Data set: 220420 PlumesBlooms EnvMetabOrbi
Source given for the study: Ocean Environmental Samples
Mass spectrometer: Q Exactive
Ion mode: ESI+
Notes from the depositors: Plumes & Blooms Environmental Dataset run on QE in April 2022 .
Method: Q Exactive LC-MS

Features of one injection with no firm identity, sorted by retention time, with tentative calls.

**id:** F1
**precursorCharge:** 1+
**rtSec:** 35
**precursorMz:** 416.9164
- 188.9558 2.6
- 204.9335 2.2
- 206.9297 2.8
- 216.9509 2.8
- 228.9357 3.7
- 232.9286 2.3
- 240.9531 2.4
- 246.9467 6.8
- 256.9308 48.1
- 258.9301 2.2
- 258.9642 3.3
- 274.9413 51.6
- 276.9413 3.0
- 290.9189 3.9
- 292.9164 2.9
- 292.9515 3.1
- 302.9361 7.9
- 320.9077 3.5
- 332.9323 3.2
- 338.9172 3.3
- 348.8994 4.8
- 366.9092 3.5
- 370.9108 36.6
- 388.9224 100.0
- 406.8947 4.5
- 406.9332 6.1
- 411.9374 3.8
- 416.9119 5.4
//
Reads as inorganic or metal-containing ion. (p = 0.80)

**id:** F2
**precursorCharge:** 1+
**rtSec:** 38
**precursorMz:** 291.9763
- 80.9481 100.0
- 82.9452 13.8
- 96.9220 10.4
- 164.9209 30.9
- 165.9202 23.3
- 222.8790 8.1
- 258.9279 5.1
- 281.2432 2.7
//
Reads as inorganic or metal-containing ion. (p = 0.80)

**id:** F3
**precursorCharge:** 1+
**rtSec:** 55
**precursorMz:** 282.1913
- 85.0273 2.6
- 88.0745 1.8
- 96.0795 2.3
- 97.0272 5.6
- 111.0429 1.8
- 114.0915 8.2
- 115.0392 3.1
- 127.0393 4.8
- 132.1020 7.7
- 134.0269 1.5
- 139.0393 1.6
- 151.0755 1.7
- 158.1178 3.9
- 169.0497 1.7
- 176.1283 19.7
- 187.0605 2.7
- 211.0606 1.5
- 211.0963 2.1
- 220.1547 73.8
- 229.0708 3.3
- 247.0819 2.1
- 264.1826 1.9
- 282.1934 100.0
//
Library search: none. Formula candidates: C12H28NO6+ (57% of fragment height). Under C12H28NO6+: peaks explained: 220.1547 C10H22NO4+, 176.1283 C8H18NO3+, 132.1020 C6H14NO2+, 127.0393 C6H7O3+, 115.0392 C5H7O3+, 114.0915 C6H12NO+.

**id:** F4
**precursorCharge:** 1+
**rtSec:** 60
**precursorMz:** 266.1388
- 83.0493 1.8 <C5H7O+ loss of C9H13NO3>
- 87.0442 1.5 <C4H7O2+ loss of C10H13NO2>
- 96.0445 1.7 <C5H6NO+ loss of C9H14O3>
- 97.0284 1.5 <C5H5O2+ loss of C9H15NO2>
- 99.0440 1.7 <C5H7O2+ loss of C9H13NO2>
- 111.0441 2.6 <C6H7O2+ loss of C8H13NO2>
- 114.0549 1.7 <C5H8NO2+ loss of C9H12O2>
- 124.0396 3.5 <C6H6NO2+ loss of C8H14O2>
- 126.0554 2.4 <C6H8NO2+ loss of C8H12O2>
- 127.0395 2.6 <C6H7O3+ loss of C8H13NO>
- 128.0707 2.4 <C6H10NO2+ loss of C8H10O2>
- 129.0547 2.9 <C6H9O3+ loss of C8H11NO>
- 139.0394 2.3 <C7H7O3+ loss of C7H13NO>
- 142.0501 2.0 <C6H8NO3+ loss of C8H12O>
- 156.0658 3.6 <C7H10NO3+ loss of C7H10O>
- 163.0755 1.4 <C10H11O2+ loss of C4H9NO2>
- 167.0819 1.5
- 180.1017 1.5 <C10H14NO2+ loss of C4H6O2>
- 181.0860 1.8 <C10H13O3+ loss of C4H7NO>
- 188.0920 1.9 <C8H14NO4+ loss of C6H6>
- 189.0947 1.7
- 194.1179 2.4 <C11H16NO2+ loss of C3H4O2>
- 206.0817 1.7 <C11H12NO3+ loss of C3H8O>
- 206.1173 3.3 <C12H16NO2+ loss of C2H4O2>
- 213.0756 1.8
- 216.0869 1.7
- 220.0984 1.9
- 220.1337 2.7 <C13H18NO2+ loss of CH2O2>
- 221.0920 1.5
- 224.1132 2.4
- 231.0872 2.2
- 248.0888 3.6
- 248.1304 5.4
- 249.0913 1.5
- 249.1239 2.3
- 266.1393 100.0 <C14H20NO4+ precursor>
//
Ion formula C14H20NO4+; adduct and structure open. (p = 1.00)

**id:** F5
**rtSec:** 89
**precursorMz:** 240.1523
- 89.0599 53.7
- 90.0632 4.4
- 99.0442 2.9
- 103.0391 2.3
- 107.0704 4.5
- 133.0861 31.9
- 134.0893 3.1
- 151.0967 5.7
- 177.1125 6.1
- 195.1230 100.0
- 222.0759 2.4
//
Likely pentaethylene glycol, OCCOCCOCCOCCOCCO (C10H22O6, [M+H]+). The selected precursor is its M+1 isotope peak. (p = 0.80)

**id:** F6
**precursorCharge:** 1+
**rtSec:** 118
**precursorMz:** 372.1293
- 83.0495 21.0 <C5H7O+>
- 85.0286 58.6 <C4H5O2+>
- 87.0442 29.5 <C4H7O2+>
- 89.0599 35.4 <C4H9O2+>
- 97.0284 19.0 <C5H5O2+>
- 99.0442 32.5 <C5H7O2+>
- 111.0441 23.4 <C6H7O2+>
- 127.0391 26.5 <C6H7O3+>
- 133.0864 22.6 <C6H13O3+>
- 141.0549 18.9 <C7H9O3+>
- 145.0501 23.6 <C6H9O4+>
- 159.0653 17.9 <C7H11O4+>
- 173.0964 18.0 <C12H13O+ loss of C4H9NO8>
- 177.0761 26.6 <C7H13O5+ loss of C9H9NO4>
- 195.1230 62.5
- 201.0910 20.4 <C13H13O2+ loss of C3H9NO7>
- 217.0860 23.5 <C13H13O3+ loss of C3H9NO6>
- 229.0860 19.1 <C14H13O3+ loss of C2H9NO6>
- 245.0811 28.5 <C14H13O4+ loss of C2H9NO5>
- 247.0946 20.6
- 263.0922 19.0 <C14H15O5+ loss of C2H7NO4>
- 273.0777 26.2
- 273.1128 27.7
- 291.0871 56.4 <C15H15O6+ loss of CH7NO3>
- 291.1240 28.6
- 301.1075 22.5
- 308.1133 17.7 <C15H18NO6+ loss of CH2O2 + H2O>
- 309.0997 53.7
- 319.0826 48.7
- 319.1186 46.6
- 336.1090 24.2 <C16H18NO7+ loss of 2 H2O>
- 337.0935 100.0
- 337.1303 63.3
- 354.1176 33.3
- 355.1073 74.7
- 355.1434 28.3
//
Ion formula C16H22NO9+; adduct and structure open. (p = 1.00)

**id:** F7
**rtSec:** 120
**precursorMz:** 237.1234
- 87.0443 14.0 <C4H7O2+ loss of C8H10N2O>
- 89.0596 1.4
- 99.0442 1.4 <C5H7O2+ loss of C7H10N2O>
- 111.0440 1.4 <C6H7O2+ loss of C6H10N2O>
- 120.0810 3.0 <C8H10N+ loss of C4H7NO3>
- 121.0761 1.8 <C7H9N2+ loss of C5H8O3>
- 122.0600 2.4 <C7H8NO+ loss of C5H9NO2>
- 124.0758 1.8 <C7H10NO+ loss of C5H7NO2>
- 135.0806 1.5 <C9H11O+ loss of C3H6N2O2>
- 136.0761 2.5 <C8H10NO+ loss of C4H7NO2>
- 138.1025 4.1
- 140.0705 2.0 <C7H10NO2+ loss of C5H7NO>
- 148.0758 2.0 <C9H10NO+ loss of C3H7NO2>
- 163.0869 1.3 <C9H11N2O+ loss of C3H6O2>
- 164.0708 1.8 <C9H10NO2+ loss of C3H7NO>
- 166.0865 3.1 <C9H12NO2+ loss of C3H5NO>
- 175.1231 2.0 <C11H15N2+ loss of CH2O3>
- 176.1073 1.4 <C11H14NO+ loss of CH3NO2>
- 177.0668 2.2 <C9H9N2O2+ loss of C3H8O>
- 177.0904 1.5 <C11H13O2+ loss of CH4N2O>
- 177.1030 1.6 <C10H13N2O+ loss of C2H4O2>
- 178.0866 1.7 <C10H12NO2+ loss of C2H5NO>
- 191.0819 2.0 <C10H11N2O2+ loss of C2H6O>
- 191.1186 5.3 <C11H15N2O+ loss of CH2O2>
- 192.0651 1.6 <C10H10NO3+ loss of C2H7N>
- 192.1019 3.2 <C11H14NO2+ loss of CH3NO>
- 193.0971 2.9 <C10H13N2O2+ loss of C2H4O>
- 195.0770 2.6 <C9H11N2O3+ loss of C3H6>
- 201.1037 2.6
- 205.0981 2.3 <C11H13N2O2+ loss of CH4O>
- 209.1267 2.2
- 219.0788 9.4
- 219.1118 17.2
- 220.0601 1.3
- 220.0970 7.6 <C12H14NO3+ loss of NH3>
- 237.1241 100.0 <C12H17N2O3+ precursor>
//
Ion formula C12H17N2O3+; adduct and structure open. (p = 0.99)

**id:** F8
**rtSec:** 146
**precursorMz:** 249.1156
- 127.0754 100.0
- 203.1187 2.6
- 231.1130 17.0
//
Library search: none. Formula candidates: C11H21O4S+ (47% of fragment height). Small ions: 127.0754 C7H11O2+.

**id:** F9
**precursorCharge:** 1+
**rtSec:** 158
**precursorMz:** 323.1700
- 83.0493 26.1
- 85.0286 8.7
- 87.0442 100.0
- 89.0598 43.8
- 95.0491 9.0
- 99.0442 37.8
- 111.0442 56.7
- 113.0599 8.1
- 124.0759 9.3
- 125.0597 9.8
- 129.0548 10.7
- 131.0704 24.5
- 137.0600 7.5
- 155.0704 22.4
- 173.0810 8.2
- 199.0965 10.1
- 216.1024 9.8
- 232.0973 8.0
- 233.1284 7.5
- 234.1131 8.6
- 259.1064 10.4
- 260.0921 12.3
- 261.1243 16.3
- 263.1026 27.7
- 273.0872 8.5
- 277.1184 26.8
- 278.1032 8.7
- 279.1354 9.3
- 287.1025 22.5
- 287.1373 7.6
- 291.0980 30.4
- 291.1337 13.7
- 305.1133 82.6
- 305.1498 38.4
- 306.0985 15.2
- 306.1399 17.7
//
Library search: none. No formula scored well. Small ions: 173.0810 C8H13O4+, 131.0704 C6H11O3+, 129.0548 C6H9O3+, 124.0759 C7H10NO+, 113.0599 C6H9O2+, 111.0442 C6H7O2+, 99.0442 C5H7O2+, 95.0491 C6H7O+, 89.0598 C4H9O2+, 87.0442 C4H7O2+, 85.0286 C4H5O2+, 83.0493 C5H7O+. Possible markers: 89.0598 (polyethylene glycol unit).

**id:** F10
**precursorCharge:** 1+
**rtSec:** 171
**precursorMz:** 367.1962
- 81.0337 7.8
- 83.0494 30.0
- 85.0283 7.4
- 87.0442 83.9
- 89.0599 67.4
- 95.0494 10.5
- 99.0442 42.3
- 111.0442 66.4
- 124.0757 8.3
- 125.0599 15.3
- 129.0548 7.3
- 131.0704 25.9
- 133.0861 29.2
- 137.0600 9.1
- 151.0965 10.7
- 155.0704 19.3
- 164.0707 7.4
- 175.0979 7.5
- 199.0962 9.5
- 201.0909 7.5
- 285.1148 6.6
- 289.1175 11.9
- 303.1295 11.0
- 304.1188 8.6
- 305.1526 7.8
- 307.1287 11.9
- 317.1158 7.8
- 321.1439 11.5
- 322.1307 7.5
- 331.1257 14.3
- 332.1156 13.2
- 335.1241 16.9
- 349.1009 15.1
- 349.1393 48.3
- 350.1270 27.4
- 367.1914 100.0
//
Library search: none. Formula candidates: C16H31O9+ (59% of fragment height). Small ions: 155.0704 C8H11O3+, 151.0965 C6H15O4+, 137.0600 C8H9O2+, 133.0861 C6H13O3+, 131.0704 C6H11O3+, 129.0548 C6H9O3+, 125.0599 C7H9O2+, 124.0757 C7H10NO+, 111.0442 C6H7O2+, 99.0442 C5H7O2+, 95.0494 C6H7O+, 89.0599 C4H9O2+, 87.0442 C4H7O2+, 85.0283 C4H5O2+, 83.0494 C5H7O+, 81.0337 C5H5O+. Possible markers: 133.0861 (polyethylene glycol unit), 89.0599 (polyethylene glycol unit).

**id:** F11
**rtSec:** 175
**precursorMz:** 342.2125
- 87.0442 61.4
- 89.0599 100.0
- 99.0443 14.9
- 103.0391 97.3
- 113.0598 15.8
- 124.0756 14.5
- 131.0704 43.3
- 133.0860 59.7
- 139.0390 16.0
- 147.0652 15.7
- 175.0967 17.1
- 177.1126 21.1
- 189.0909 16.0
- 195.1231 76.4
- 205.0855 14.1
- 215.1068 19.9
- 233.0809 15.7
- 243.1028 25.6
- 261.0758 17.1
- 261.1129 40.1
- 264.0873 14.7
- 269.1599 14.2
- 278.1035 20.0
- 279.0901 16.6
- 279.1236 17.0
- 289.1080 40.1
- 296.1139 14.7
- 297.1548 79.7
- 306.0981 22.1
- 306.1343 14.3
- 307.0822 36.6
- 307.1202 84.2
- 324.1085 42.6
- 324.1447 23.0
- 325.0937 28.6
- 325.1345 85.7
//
Ion formula probably C14H32NO8+.

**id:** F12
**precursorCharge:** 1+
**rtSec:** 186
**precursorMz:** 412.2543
- 83.0493 11.2 <C5H7O+>
- 87.0442 27.8 <C4H7O2+>
- 89.0598 30.9 <C4H9O2+>
- 95.0493 5.5 <C6H7O+>
- 99.0442 20.0 <C5H7O2+>
- 111.0442 28.5 <C6H7O2+>
- 125.0597 7.2 <C7H9O2+>
- 131.0704 13.1 <C6H11O3+>
- 133.0861 19.4 <C6H13O3+>
- 137.0595 5.3 <C8H9O2+>
- 151.0964 7.5 <C6H15O4+>
- 155.0706 13.5 <C8H11O3+>
- 175.0970 5.8 <C8H15O4+>
- 199.0972 5.2 <C10H15O4+>
- 213.0917 5.1 <C14H13O2+ loss of C4H25NO7>
- 227.1065 5.7
- 243.1027 4.9
- 267.1027 4.9
- 269.1185 6.3
- 271.0983 5.4
- 285.1133 9.0
- 303.1245 5.4
- 313.1083 13.0
- 313.1446 6.1
- 323.1700 6.7 <C14H27O8+ loss of C4H11NO>
- 331.1194 18.1
- 341.1033 6.9
- 349.1326 12.3
- 359.1148 22.4
- 359.1511 7.0
- 367.1968 100.0 <C16H31O9+ loss of C2H7N>
- 377.0870 6.2
- 377.1262 35.7
- 377.1623 6.0
- 394.1533 9.9
- 395.1360 28.0
//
Ion formula probably C18H38NO9+. This ion alone may not settle the call. (p = 0.61)

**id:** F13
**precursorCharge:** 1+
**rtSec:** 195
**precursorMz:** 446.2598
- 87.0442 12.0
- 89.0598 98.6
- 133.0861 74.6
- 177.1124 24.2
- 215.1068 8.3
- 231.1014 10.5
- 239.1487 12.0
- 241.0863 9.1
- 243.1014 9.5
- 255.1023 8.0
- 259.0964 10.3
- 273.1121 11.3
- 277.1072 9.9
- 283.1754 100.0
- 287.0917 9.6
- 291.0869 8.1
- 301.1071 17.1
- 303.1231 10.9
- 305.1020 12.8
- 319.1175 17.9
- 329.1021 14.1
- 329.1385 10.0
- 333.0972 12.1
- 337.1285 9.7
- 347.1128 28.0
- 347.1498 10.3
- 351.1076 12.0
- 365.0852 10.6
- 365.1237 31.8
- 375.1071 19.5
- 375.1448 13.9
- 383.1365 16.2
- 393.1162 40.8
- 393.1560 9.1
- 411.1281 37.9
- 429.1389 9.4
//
Ion formula probably C18H40NO11+. This ion alone may not settle the call.

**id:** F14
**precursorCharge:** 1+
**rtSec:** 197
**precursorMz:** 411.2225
- 83.0494 30.9 <C5H7O+>
- 87.0442 79.5 <C4H7O2+>
- 89.0598 100.0 <C4H9O2+>
- 95.0492 9.4 <C6H7O+>
- 99.0441 57.2 <C5H7O2+>
- 109.0648 5.5 <C7H9O+>
- 111.0442 60.1 <C6H7O2+>
- 113.0598 5.8 <C6H9O2+>
- 125.0598 16.6 <C7H9O2+>
- 129.0547 7.7 <C6H9O3+>
- 131.0705 17.3 <C6H11O3+>
- 133.0860 50.2 <C6H13O3+>
- 137.0598 10.1 <C8H9O2+>
- 151.0969 12.3 <C6H15O4+>
- 155.0705 33.1 <C8H11O3+>
- 173.0810 6.8 <C8H13O4+>
- 175.0969 9.2 <C8H15O4+>
- 199.0967 7.2 <C10H15O4+>
- 243.1228 7.3
- 269.1171 5.5
- 301.1091 6.4
- 329.1030 7.9
- 333.1064 5.5
- 347.1137 9.1
- 347.1568 5.5
- 348.1470 6.3
- 358.1329 6.9
- 375.1059 8.9
- 375.1569 8.0
- 376.0976 8.1
- 376.1468 17.3
- 393.1183 14.9
- 393.1735 12.3
- 394.1146 9.5
- 394.1578 23.9
- 411.2208 34.6 <C18H35O10+ precursor>
//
Ion C18H35O10+, likely [M+H]+ of C18H34O10; structure open. (p = 0.84).
Ranked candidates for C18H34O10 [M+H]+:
  0.10 OCCOCCOCCOC1COC2C(OCCOCCOCCO)COC12 (in silico)
  0.90 not listed

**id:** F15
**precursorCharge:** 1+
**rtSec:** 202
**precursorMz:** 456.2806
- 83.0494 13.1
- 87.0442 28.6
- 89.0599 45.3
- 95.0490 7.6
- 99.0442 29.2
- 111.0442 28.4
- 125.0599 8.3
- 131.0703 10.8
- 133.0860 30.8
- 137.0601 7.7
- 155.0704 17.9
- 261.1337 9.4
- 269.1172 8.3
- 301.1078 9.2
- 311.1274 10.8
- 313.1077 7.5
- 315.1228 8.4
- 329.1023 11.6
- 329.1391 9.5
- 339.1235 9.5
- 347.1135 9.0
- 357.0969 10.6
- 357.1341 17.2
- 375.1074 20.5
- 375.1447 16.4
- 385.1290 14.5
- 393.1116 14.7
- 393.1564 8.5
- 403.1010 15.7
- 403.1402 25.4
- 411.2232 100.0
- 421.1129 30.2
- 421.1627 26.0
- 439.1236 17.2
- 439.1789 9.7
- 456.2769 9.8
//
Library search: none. Formula candidates: C20H42NO10+ (51% of fragment height). Neutral losses: C2H7N to 411.2232. Small ions: 155.0704 C8H11O3+, 137.0601 C8H9O2+, 133.0860 C6H13O3+, 131.0703 C6H11O3+, 125.0599 C7H9O2+, 111.0442 C6H7O2+, 99.0442 C5H7O2+, 95.0490 C6H7O+, 89.0599 C4H9O2+, 87.0442 C4H7O2+, 83.0494 C5H7O+. Possible markers: 133.0860 (polyethylene glycol unit), 89.0599 (polyethylene glycol unit).

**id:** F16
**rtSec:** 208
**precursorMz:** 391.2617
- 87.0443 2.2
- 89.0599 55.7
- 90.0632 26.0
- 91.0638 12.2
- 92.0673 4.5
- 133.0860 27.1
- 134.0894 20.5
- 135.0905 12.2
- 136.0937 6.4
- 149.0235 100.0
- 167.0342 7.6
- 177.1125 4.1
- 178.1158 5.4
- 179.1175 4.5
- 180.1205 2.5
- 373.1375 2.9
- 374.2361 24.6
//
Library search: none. Formula candidates: C19H39N2O4S+ (53% of fragment height). If right, neutral C19H38N2O4S, [M+H]+. Under C19H39N2O4S+: fragment formulas: 374.2361 C19H36NO4S+, 179.1175 C10H15N2O+, 167.0342 C8H7O4+, 149.0235 C8H5O3+. Neutral losses: NH3 to 374.2361.
